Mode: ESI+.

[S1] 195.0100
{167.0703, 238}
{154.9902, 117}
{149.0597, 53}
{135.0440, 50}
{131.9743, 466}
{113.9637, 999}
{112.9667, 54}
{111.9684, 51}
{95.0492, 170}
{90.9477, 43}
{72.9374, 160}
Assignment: Likely inorganic or metal-containing ion. Confidence 0.80. tR 634 s.

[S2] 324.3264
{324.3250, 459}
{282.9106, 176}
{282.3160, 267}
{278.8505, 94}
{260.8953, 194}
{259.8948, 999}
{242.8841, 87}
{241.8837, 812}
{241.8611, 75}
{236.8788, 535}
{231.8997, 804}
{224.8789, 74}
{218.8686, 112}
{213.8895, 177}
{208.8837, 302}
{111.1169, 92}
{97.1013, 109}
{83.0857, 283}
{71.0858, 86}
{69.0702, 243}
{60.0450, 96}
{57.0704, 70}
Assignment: Ion formula C21H42NO+; adduct and structure open. A better scan would help confirm this. Much of the strong signal is not assigned to this ion. tR 636 s.

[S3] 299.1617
{282.2774, 94}
{264.7174, 85}
{258.2425, 88}
{223.7831, 65}
{199.0730, 746} = C6H16O5P+
{197.0927, 104}
{150.1357, 60}
{143.0105, 107} = C2H8O5P+
{111.0809, 73} = C7H11O+
{109.1012, 97} = C8H13+
{101.0962, 718} = C6H13O+
{98.9843, 123} = H4O4P+
{97.1012, 256} = C7H13+
{95.0856, 251} = C7H11+
{85.1015, 89} = C6H13+
{83.0857, 556} = C6H11+
{71.0859, 138} = C5H11+
{69.0703, 239} = C5H9+
{67.0544, 69} = C5H7+
{59.0496, 66} = C3H7O+
{57.0704, 999} = C4H9+
{55.0548, 550} = C4H7+
Assignment: Tentatively Bis(2-butoxyethyl) hydrogen phosphate, CCCCOCCOP(=O)(O)OCCOCCCC (C12H27O6P, [M+H]+). Class: Organic phosphoric acids and derivatives. Confidence 0.62. tR 641 s.
Structure candidates for C12H27O6P [M+H]+, most likely first: 0.62 Bis(2-butoxyethyl) hydrogen phosphate, CCCCOCCOP(=O)(O)OCCOCCCC; 0.05 bis[2-(2-methylpropoxy)ethyl] hydrogen phosphate, CC(C)COCCOP(=O)(O)OCCOCC(C)C; 0.33 not listed

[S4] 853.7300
{607.5684, 73} = C39H75O4+
{580.5366, 209}
{579.5350, 442} = C37H71O4+
{552.5069, 376}
{551.5027, 561}
{239.2377, 97} = C16H31O+
{137.1327, 92} = C10H17+
{123.1168, 215} = C9H15+
{111.1168, 91} = C8H15+
{109.1011, 409} = C8H13+
{97.1012, 340} = C7H13+
{96.0890, 45}
{95.0856, 904} = C7H11+
{85.1013, 562} = C6H13+
{84.0890, 49}
{83.0857, 350} = C6H11+
{81.0700, 648} = C6H9+
{71.0858, 804} = C5H11+
{69.0702, 316} = C5H9+
{67.0546, 324} = C5H7+
{57.0704, 999} = C4H9+
{55.0546, 125} = C4H7+
Assignment: Likely formula C53H98O6 ([M+Na]+, ion C53H98NaO6+). Confidence 0.89. tR 654 s.

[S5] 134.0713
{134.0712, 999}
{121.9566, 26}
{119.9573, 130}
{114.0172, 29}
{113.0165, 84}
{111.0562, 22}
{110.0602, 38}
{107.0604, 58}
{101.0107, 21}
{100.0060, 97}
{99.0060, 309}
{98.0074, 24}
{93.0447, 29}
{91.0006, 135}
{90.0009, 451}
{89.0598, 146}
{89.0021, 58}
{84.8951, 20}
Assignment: Ion formula C7H8N3+; adduct and structure open. Possibly formed in the source. tR 658 s.

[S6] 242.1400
{242.1390, 999} = C13H16N5+ (precursor)
{225.1144, 80} = C13H13N4+ (loss of NH3)
{201.1144, 166} = C11H13N4+ (loss of C2H3N)
{184.0876, 108} = C11H10N3+ (loss of C2H6N2)
{178.9597, 83}
{160.0870, 150} = C9H10N3+ (loss of C4H6N2)
{109.0755, 78} = C6H9N2+
{104.8931, 62}
Assignment: Best ion formula, uncertain: C13H16N5+. Confidence 0.82. tR 665 s.

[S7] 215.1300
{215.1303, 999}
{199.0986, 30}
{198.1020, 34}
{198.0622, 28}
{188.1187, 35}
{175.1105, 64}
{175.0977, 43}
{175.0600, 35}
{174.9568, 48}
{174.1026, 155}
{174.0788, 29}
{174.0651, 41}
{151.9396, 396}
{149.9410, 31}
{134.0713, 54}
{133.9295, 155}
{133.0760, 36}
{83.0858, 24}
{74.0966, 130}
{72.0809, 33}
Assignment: Low-mass fragments fit 174.1026 C10H12N3+, 134.0713 C7H8N3+, 133.0760 C8H9N2+, 83.0858 C6H11+, 74.0966 C4H12N+, 72.0809 C4H10N+. No confident formula. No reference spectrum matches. tR 668 s.

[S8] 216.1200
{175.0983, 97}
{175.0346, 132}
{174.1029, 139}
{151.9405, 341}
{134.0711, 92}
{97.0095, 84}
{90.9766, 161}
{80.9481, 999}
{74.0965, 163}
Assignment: Low-mass fragments fit 134.0711 C7H8N3+, 74.0965 C4H12N+. No confident formula. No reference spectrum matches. tR 695 s.

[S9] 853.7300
{853.7236, 122} = C53H98NaO6+ (precursor)
{580.5384, 130}
{579.5352, 322} = C37H71O4+
{552.5085, 335}
{551.5051, 458} = C35H67O4+
{471.8878, 81}
{211.2066, 84} = C14H27O+
{137.1325, 89} = C10H17+
{123.1171, 129} = C9H15+
{121.1012, 75} = C9H13+
{111.1170, 96} = C8H15+
{109.1013, 496} = C8H13+
{97.1014, 311} = C7H13+
{95.0855, 999} = C7H11+
{85.1012, 581} = C6H13+
{83.0856, 619} = C6H11+
{81.0702, 689} = C6H9+
{71.0858, 860} = C5H11+
{69.0701, 471} = C5H9+
{67.0547, 363} = C5H7+
{57.0704, 814} = C4H9+
{55.0547, 89} = C4H7+
Assignment: Likely formula C53H98O6 ([M+Na]+, ion C53H98NaO6+). Class: Glycerolipids. Confidence 0.90. tR 715 s.

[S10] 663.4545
{607.3898, 184} = C38H56O4P+ (loss of C4H8)
{552.3310, 82}
{551.3287, 405} = C34H48O4P+
{496.2693, 135}
{495.2662, 999} = C30H40O4P+
{440.2068, 105}
{439.2035, 717} = C26H32O4P+
{384.1450, 63}
{383.1412, 524} = C22H24O4P+
{327.0781, 390} = C18H16O4P+
{147.1167, 42} = C11H15+
{57.0704, 368} = C4H9+
Assignment: Tentatively Tris(2,4-di-tert-butylphenyl)phosphate, CC(C)(C)c1ccc(OP(=O)(Oc2ccc(C(C)(C)C)cc2C(C)(C)C)Oc2ccc(C(C)(C)C)cc2C(C)(C)C)c(C(C)(C)C)c1 (C42H63O4P, [M+H]+). Class: Organic phosphoric acids and derivatives. Confidence 0.59. tR 738 s.
Structure candidates for C42H63O4P [M+H]+, most likely first: 0.59 Tris(2,4-di-tert-butylphenyl)phosphate, CC(C)(C)c1ccc(OP(=O)(Oc2ccc(C(C)(C)C)cc2C(C)(C)C)Oc2ccc(C(C)(C)C)cc2C(C)(C)C)c(C(C)(C)C)c1; 0.41 not listed

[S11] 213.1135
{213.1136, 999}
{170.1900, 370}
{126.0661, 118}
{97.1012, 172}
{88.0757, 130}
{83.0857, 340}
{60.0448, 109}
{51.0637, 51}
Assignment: Best ion formula, uncertain: C12H13N4+. Another ion of the same compound would help confirm this. tR 747 s.

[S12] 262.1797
{262.1801, 999} = C16H24NO2+ (precursor)
{97.8568, 53}
{63.0650, 50}
{58.0799, 48}
{58.0655, 113} = C3H8N+
{57.0705, 59} = C4H9+
Assignment: Best ion formula, uncertain: C16H24NO2+. Confidence 0.81. tR 756 s.
Structure candidates for C16H25NO3 [M+H-H2O]+, most likely first: 0.30 Axomadol, COc1cccc(C2(O)CC(O)CCC2CN(C)C)c1; 0.70 not listed

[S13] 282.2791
{282.2790, 999} = C18H36NO+ (precursor)
{240.2673, 427}
{146.9376, 46}
{145.9828, 72}
{118.9719, 79}
{111.1166, 64} = C8H15+
{97.1012, 107} = C7H13+
{90.9766, 98}
{85.1014, 86} = C6H13+
{83.1074, 39}
{83.0857, 286} = C6H11+
{71.0857, 77} = C5H11+
{69.0701, 309} = C5H9+
{60.0448, 187} = C2H6NO+
{57.0705, 106} = C4H9+
{55.0548, 68} = C4H7+
{51.0385, 36}
Assignment: Ion formula C18H36NO+; adduct and structure open. Confidence 1.00. tR 771 s.
Structure candidates, most likely first: 0.13 CCCCCCC=CCCCCCCCCNC(C)=O as [M+H]+ (in silico); 0.08 N-[(2S,3R)-3-hydroxyhexadecan-2-yl]acetamide, CCCCCCCCCCCCCC(O)C(C)NC(C)=O as [M+H-H2O]+; 0.79 not listed

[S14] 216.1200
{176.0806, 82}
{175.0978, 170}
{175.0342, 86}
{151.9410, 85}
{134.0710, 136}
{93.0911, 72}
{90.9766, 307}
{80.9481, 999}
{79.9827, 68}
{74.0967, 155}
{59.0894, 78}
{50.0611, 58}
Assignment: Low-mass fragments fit 134.0710 C7H8N3+, 74.0967 C4H12N+. No confident formula. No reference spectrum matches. tR 780 s.

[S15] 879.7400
{605.5517, 169} = C39H73O4+
{580.5398, 177}
{579.5327, 284} = C35H72NaO4+
{578.5249, 88}
{577.5184, 360}
{135.1171, 165} = C10H15+
{123.1169, 226} = C9H15+
{121.1012, 195} = C9H13+
{111.1166, 89} = C8H15+
{109.1011, 526} = C8H13+
{107.0856, 144} = C8H11+
{97.1013, 418} = C7H13+
{95.0856, 999} = C7H11+
{93.0699, 184} = C7H9+
{85.1014, 471} = C6H13+
{83.0858, 528} = C6H11+
{81.0701, 842} = C6H9+
{71.0859, 658} = C5H11+
{69.0703, 523} = C5H9+
{67.0546, 616} = C5H7+
{57.0704, 720} = C4H9+
{55.0547, 188} = C4H7+
Assignment: Likely formula C55H100O6 ([M+Na]+, ion C55H100NaO6+). Class: Glycerolipids. Confidence 0.76. tR 820 s.

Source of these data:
Mass spectrometer: Q Exactive
Method: C18 RP-UHPLC positive, Q Exactive
Run type: blank
Project: cheese cultures - Jan 2018
Tags: cheese, bacteria, fungi, untargeted
Accession: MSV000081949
